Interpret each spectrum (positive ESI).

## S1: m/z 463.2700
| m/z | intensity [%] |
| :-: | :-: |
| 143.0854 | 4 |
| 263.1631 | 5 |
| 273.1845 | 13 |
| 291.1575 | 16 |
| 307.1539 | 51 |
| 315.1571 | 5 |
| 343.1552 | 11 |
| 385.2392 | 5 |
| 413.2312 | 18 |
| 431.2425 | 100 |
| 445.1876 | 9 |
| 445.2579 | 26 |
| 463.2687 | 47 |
Precursor loses CH4O to 431.2425. Tentative formulas, best first: C26H39O7+ 0.70. If C26H39O7+: assigned ions: 445.2579 C26H37O6+, 431.2425 C25H35O6+, 413.2312 C25H33O5+, 307.1539 C17H23O5+, 273.1845 C18H25O2+, 263.1631 C16H23O3+, 143.0854 C11H11+. Observed at 327 s.

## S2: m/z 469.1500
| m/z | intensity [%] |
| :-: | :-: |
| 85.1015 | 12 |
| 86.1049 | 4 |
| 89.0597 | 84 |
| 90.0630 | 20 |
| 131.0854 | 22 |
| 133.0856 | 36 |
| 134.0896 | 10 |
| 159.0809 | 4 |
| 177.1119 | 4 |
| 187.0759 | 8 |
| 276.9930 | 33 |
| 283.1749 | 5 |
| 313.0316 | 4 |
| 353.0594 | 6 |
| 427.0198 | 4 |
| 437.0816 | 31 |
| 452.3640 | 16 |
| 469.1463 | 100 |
Fragments with one fitting formula: 133.0856 C6H13O3+, 131.0854 C10H11+, 89.0597 C4H9O2+, 85.1015 C6H13+. Commonly read as 133.0856 (polyethylene glycol unit), 89.0597 (polyethylene glycol unit), though other structures fit. Observed at 327 s.

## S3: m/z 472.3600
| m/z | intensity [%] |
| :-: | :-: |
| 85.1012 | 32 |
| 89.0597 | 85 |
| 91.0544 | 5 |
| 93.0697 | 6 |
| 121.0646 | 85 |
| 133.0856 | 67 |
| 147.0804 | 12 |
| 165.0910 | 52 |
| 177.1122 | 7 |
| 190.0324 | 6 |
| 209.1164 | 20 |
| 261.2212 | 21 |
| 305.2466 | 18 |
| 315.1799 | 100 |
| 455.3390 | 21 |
Fragments with one fitting formula: 165.0910 C10H13O2+, 133.0856 C6H13O3+, 121.0646 C8H9O+, 93.0697 C7H9+, 91.0544 C7H7+, 89.0597 C4H9O2+, 85.1012 C6H13+. Commonly read as 133.0856 (polyethylene glycol unit), 89.0597 (polyethylene glycol unit), though other structures fit. Observed at 328 s.

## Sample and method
Organism or sample type: Pseudomonas
Instrument: Q Exactive
This injection: fraction: 21
Dataset: Fractions Pseudomonas
Tags: Bioactivity guided fractionation
Repository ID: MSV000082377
